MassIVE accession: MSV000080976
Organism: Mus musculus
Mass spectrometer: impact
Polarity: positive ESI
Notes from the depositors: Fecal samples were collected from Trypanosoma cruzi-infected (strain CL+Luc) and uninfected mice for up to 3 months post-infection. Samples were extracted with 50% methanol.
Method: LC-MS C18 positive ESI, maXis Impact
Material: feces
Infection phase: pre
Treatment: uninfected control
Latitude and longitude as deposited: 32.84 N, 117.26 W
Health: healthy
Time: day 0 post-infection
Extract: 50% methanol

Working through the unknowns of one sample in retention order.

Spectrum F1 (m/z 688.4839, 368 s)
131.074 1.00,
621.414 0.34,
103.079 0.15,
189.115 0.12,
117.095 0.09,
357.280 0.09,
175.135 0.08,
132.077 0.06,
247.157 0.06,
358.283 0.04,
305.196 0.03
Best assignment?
Ion formula C33H70NO13+; adduct and structure open. A better scan would help confirm this.
Fragment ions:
189.115 C9H17O4+
247.157 C12H23O5+

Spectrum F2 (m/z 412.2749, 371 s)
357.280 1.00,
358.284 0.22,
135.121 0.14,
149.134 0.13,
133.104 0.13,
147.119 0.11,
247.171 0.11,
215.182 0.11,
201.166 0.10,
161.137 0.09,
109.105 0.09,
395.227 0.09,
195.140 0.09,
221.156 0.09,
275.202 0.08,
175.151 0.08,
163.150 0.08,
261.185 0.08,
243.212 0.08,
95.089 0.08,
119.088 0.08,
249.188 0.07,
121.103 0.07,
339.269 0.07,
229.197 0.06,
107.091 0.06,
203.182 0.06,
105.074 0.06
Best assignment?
Unknown.

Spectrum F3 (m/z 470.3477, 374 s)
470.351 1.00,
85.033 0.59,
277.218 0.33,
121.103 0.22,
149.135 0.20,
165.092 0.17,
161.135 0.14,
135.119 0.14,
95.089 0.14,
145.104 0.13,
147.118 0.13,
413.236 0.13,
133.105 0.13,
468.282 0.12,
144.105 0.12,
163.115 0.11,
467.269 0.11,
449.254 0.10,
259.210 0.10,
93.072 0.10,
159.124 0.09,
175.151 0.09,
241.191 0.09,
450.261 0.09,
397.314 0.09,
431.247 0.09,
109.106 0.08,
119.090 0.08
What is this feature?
No annotation.

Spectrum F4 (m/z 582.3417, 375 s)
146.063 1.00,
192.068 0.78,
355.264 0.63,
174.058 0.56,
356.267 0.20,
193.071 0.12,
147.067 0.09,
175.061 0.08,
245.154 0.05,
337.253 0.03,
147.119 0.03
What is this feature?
Ion formula C34H48NO7+; adduct and structure open. A better scan would help confirm this.

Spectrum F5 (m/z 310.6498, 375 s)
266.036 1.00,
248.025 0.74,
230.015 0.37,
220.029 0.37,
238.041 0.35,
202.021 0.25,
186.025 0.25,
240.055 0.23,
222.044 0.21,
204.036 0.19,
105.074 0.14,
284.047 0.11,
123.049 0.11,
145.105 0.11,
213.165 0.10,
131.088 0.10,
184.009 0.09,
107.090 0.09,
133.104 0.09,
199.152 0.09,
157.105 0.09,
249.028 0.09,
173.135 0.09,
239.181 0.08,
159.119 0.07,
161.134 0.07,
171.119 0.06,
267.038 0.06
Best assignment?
No confident match or formula.

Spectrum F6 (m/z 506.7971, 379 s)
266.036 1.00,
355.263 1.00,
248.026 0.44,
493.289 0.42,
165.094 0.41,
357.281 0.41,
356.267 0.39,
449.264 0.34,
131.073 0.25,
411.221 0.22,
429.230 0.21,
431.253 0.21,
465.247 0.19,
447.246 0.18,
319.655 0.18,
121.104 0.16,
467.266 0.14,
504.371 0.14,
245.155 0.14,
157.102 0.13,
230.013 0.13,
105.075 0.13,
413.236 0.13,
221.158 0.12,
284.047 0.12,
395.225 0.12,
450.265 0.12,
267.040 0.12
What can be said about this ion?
Unassigned.

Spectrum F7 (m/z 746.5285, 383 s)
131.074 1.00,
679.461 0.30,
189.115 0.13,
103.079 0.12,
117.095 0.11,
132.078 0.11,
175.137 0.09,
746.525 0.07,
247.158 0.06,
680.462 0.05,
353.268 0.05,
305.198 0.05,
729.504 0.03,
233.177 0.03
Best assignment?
Tentative composition C36H76NO14+.
Fragment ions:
247.158 C12H23O5+
305.198 C15H29O6+

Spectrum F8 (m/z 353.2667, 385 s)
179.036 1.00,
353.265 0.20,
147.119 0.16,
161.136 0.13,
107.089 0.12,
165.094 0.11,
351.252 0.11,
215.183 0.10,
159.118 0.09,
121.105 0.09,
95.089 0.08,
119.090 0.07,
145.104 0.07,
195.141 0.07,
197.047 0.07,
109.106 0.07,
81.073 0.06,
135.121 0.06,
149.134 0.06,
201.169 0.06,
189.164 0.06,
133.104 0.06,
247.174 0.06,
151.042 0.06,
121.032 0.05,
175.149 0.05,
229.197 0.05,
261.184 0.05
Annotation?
Ion formula C19H38NaO4+; adduct and structure open. Another ion of the same compound would help confirm this. Some main peaks are unassigned, so the spectrum may be mixed.

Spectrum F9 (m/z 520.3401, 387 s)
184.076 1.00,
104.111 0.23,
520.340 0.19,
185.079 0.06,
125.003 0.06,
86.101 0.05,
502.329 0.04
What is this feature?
A weak lead: LPC 18:2, C26H50NO7P, [M+H]+. A better scan would help confirm this.
Fragment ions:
184.076 C5H15NO4P+
520.340 C26H51NO7P+ precursor

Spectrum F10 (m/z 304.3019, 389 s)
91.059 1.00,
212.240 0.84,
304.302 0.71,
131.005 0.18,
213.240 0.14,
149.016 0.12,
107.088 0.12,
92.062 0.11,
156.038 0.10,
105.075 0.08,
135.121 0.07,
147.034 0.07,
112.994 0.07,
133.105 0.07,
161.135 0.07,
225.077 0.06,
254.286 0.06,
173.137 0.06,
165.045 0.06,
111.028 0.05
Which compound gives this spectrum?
Ion formula C21H38N+; adduct and structure open. A better scan would help confirm this.

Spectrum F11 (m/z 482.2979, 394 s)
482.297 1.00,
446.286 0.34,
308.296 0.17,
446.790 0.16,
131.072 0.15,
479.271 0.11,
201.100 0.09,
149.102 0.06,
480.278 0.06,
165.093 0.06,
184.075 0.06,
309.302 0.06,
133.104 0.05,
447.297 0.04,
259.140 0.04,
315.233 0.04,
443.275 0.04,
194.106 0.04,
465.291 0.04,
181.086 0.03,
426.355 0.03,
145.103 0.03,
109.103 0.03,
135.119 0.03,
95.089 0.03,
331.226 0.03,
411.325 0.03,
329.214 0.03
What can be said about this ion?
Unassigned.

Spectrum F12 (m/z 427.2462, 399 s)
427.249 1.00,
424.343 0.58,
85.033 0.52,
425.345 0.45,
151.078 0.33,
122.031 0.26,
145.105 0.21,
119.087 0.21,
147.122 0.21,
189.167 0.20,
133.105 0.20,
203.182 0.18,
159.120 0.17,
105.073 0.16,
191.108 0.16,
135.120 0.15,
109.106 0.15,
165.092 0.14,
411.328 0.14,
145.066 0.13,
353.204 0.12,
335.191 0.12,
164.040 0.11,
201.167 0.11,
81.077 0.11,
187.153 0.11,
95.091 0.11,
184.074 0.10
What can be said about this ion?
Tentative composition C24H36NaO5+. Some main peaks are unassigned, so the spectrum may be mixed.

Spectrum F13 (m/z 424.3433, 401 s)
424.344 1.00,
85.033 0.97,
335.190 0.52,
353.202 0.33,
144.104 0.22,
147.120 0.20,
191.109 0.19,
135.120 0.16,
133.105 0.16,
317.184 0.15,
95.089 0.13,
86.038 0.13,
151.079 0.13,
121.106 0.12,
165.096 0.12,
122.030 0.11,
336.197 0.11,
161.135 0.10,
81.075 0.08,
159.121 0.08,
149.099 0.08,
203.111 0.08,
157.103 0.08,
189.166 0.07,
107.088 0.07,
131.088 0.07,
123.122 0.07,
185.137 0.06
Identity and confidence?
Tentative composition C25H46NO4+. Some main peaks are unassigned, so the spectrum may be mixed.

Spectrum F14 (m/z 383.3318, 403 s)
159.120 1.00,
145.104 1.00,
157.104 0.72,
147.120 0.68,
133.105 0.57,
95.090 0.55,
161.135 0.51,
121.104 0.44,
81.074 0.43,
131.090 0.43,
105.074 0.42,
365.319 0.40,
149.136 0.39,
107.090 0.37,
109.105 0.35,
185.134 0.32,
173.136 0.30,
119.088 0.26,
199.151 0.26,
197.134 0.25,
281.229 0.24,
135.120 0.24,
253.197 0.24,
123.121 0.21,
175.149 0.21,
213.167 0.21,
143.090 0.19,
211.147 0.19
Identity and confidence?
Ion formula C27H43O+; adduct and structure open. A better scan would help confirm this. Some main peaks are unassigned, so the spectrum may be mixed.

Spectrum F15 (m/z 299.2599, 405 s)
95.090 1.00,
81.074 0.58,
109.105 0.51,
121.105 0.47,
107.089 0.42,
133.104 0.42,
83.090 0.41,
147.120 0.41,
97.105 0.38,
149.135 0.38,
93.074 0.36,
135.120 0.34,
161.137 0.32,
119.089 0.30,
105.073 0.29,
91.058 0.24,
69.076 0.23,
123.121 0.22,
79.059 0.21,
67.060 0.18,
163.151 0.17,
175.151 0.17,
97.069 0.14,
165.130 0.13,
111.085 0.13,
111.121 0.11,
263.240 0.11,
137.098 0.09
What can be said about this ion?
Ion formula C18H35O3+; adduct and structure open. A better scan would help confirm this. Some main peaks are unassigned, so the spectrum may be mixed.

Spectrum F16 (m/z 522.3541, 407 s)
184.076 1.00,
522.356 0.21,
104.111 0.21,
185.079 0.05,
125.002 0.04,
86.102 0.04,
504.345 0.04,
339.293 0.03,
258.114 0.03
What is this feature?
Ion formula C26H53NO7P+; adduct and structure open. A better scan would help confirm this.

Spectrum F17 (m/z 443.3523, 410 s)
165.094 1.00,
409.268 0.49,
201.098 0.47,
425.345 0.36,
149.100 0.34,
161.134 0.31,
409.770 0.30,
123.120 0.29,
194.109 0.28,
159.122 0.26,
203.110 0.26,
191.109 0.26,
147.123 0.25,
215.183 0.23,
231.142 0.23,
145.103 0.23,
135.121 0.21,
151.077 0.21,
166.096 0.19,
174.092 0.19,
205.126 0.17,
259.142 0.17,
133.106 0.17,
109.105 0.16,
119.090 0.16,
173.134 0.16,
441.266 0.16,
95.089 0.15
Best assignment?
Tentative composition C29H47O3+. Some main peaks are unassigned, so the spectrum may be mixed.

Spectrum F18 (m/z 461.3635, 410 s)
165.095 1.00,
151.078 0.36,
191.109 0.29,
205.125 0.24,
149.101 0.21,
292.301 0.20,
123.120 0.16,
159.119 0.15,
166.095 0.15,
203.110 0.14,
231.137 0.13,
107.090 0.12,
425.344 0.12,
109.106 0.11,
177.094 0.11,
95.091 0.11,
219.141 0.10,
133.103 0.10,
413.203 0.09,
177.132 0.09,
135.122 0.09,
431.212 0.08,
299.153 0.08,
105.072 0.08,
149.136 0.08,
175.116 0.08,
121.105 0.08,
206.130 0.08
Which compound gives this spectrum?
Tentative composition C29H49O4+. Another ion of the same compound would help confirm this. Some main peaks are unassigned, so the spectrum may be mixed.

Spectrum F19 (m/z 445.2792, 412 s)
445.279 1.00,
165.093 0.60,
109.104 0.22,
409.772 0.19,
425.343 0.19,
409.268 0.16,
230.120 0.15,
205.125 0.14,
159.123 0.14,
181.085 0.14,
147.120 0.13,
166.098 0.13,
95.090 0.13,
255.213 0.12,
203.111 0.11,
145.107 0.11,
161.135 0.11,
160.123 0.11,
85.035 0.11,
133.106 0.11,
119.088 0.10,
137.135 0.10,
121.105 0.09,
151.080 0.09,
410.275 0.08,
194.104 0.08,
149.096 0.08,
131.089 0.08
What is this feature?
No annotation.
